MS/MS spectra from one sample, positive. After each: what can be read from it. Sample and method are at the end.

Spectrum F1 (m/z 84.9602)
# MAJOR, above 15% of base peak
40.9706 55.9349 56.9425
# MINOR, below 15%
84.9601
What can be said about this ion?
Reads as inorganic or metal-containing ion.

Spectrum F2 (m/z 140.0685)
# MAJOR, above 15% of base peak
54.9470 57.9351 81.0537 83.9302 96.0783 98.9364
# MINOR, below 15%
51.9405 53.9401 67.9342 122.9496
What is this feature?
Best ion formula, uncertain: C5H11NNaO2+. This spectrum alone may not be enough to confirm it. Some main peaks are unassigned, so the spectrum may be mixed.

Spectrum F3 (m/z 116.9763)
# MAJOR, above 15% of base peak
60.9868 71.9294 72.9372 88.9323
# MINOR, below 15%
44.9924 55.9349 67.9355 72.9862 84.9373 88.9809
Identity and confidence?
Reads as inorganic or metal-containing ion.

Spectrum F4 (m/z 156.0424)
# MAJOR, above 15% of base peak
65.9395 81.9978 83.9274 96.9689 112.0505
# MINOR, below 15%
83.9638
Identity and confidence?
Best ion formula, uncertain: C3H11NO4P+.

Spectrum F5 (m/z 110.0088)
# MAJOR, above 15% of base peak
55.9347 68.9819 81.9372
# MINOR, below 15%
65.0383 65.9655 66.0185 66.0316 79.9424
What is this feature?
Reads as inorganic or metal-containing ion.

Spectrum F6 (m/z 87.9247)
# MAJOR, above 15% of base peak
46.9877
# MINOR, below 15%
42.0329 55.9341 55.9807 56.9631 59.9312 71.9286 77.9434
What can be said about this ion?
Reads as inorganic or metal-containing ion.

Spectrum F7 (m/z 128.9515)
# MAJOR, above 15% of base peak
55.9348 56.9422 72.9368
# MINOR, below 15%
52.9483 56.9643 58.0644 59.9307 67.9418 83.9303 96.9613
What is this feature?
Reads as inorganic or metal-containing ion.

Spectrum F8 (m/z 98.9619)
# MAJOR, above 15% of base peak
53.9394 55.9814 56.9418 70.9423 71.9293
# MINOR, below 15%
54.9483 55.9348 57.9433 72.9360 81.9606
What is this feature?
Reads as inorganic or metal-containing ion.

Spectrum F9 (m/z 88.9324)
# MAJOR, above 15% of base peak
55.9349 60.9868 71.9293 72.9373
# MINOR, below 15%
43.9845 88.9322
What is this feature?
Reads as inorganic or metal-containing ion.

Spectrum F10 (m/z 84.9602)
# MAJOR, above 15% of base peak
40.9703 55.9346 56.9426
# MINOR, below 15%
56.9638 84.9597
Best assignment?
Reads as inorganic or metal-containing ion.

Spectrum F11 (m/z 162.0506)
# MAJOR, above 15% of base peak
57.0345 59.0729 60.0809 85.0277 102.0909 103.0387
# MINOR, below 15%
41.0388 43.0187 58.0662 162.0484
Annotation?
By mass alone: 103.0387 C4H7O3+. No confident formula. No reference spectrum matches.

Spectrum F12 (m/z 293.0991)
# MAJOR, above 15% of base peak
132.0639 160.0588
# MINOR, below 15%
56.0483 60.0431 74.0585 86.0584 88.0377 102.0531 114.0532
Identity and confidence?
Composition C10H17N2O8+; not identified further. A better scan would help confirm this.

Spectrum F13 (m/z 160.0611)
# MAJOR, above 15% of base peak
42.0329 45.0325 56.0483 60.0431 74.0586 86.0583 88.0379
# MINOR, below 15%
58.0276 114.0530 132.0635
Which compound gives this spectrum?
Best ion formula, uncertain: C6H10NO4+. This spectrum alone may not be enough to confirm it.

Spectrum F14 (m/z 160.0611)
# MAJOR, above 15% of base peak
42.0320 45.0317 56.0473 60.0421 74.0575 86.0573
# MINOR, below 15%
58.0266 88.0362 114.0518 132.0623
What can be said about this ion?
Best ion formula, uncertain: C6H10NO4+. This spectrum alone may not be enough to confirm it.

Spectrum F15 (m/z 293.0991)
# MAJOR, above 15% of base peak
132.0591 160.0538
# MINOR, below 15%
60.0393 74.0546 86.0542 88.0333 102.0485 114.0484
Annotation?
Best ion formula, uncertain: C10H17N2O8+. This spectrum alone may not be enough to confirm it. Some main peaks are unassigned, so the spectrum may be mixed.

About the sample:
Organism: Homo sapiens
MS platform: 6545 Q-TOF LC/MS
Dose: 50 uL injection
Study: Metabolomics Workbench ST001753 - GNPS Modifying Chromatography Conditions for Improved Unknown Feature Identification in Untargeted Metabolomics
